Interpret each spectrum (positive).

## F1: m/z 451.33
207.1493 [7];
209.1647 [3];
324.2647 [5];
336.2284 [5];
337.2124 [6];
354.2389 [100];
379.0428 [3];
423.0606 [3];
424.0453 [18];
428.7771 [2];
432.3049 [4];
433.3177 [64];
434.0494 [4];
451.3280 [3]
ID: Unknown. It comes off at 54.3 min.

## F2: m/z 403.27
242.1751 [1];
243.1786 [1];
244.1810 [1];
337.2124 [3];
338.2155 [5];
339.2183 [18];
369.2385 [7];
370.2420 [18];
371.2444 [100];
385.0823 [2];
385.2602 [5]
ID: Not annotated. It comes off at 55.4 min.

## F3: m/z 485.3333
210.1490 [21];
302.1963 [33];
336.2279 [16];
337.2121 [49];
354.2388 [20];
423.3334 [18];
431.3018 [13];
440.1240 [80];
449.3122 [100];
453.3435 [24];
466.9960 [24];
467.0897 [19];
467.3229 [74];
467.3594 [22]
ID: No annotation. It comes off at 54.3 min.

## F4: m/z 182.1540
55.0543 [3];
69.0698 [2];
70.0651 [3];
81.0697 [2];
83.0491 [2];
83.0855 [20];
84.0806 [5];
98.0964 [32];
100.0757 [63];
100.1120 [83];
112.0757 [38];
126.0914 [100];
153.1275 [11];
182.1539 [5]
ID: No annotation. It comes off at 55.3 min.

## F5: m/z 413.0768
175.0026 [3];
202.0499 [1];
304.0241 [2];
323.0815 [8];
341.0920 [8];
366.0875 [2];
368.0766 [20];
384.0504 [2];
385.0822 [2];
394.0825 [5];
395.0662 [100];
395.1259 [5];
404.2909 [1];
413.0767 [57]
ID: Unknown. It comes off at 54.7 min.

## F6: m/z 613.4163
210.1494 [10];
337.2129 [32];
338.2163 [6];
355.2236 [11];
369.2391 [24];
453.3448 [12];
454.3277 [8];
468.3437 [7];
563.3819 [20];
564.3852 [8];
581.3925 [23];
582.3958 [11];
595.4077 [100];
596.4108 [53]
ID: Unknown. It comes off at 53.9 min.

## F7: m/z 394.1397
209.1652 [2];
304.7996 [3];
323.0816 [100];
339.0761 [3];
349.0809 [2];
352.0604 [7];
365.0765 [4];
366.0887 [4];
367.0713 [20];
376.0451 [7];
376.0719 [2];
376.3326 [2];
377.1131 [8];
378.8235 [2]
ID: Not annotated. It comes off at 54.0 min.

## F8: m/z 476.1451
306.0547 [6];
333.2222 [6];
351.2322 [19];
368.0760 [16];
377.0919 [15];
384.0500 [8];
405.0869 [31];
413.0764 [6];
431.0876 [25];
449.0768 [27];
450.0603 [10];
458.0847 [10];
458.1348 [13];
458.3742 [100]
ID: Not annotated. It comes off at 55.2 min.

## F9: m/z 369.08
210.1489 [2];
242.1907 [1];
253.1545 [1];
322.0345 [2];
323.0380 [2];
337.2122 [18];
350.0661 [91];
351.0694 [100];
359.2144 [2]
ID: Unknown. It comes off at 55.0 min.

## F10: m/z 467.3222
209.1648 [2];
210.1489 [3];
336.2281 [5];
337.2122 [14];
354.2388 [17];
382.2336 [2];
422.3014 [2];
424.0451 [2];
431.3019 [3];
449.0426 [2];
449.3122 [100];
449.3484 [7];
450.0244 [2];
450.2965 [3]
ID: Unknown. It comes off at 54.0 min.

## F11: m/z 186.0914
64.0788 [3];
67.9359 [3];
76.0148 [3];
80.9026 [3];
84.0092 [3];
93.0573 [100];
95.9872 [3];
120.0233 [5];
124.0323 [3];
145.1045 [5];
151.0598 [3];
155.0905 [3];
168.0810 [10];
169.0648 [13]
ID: Unassigned. It comes off at 54.4 min.

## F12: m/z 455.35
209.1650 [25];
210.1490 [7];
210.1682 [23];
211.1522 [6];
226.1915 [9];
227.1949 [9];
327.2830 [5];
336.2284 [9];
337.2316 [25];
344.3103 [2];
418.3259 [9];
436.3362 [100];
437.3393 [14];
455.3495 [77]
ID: Ion formula probably C24H45N4O4+. What was isolated is the M+2 isotope of that ion. It comes off at 54.0 min.

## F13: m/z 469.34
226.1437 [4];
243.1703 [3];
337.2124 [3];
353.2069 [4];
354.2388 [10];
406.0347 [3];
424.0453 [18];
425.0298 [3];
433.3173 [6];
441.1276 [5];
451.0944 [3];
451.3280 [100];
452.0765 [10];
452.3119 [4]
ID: No annotation. It comes off at 53.6 min.

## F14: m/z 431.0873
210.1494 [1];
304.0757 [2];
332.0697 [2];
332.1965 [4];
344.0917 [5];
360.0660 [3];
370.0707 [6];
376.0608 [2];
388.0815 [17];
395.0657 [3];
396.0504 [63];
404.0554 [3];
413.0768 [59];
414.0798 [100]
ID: Unknown. It comes off at 53.6 min.

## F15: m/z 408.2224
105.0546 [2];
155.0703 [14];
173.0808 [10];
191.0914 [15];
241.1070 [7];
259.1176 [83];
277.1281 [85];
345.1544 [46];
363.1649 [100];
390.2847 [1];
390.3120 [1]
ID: No confident match or formula. It comes off at 55.1 min.

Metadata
Source given for the study: environmental samples
MS platform: LTQ Orbitrap Velos Pro
Material: stream water
Time: day 0
Microcosm type: biotic
Setting: East Elk stream
Treatment: DBNPA biocide
Health: hydraulic fracturing unimpacted
Title: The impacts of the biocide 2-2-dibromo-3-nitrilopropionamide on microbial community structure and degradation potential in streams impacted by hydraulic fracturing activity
